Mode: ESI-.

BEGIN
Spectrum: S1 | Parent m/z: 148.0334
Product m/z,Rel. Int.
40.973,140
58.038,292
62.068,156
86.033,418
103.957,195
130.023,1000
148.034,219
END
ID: The ion is C5H7O5-. What was isolated is the M+1 isotope of that ion. RT = 12.4 min Energy setting: 77.

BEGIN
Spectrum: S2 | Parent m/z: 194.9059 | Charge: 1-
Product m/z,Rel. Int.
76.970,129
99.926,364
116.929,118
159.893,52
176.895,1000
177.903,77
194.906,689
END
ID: Reads as inorganic or metal-containing ion. RT = 12.4 min Energy setting: 77.

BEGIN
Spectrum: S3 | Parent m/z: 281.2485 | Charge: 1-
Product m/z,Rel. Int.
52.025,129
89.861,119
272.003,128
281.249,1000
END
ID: The ion is C18H33O2-. RT = 12.4 min Energy setting: 77.

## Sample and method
Species: Escherichia coli
Instrument: Thermo Orbitrap Exploris 240
Preparation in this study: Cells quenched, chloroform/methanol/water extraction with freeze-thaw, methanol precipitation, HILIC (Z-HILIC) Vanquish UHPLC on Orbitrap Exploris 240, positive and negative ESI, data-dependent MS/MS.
Dose: 4x MIC
Strain: clinical isolate
Material: bacterial cell pellet
Time: 2 h
Study: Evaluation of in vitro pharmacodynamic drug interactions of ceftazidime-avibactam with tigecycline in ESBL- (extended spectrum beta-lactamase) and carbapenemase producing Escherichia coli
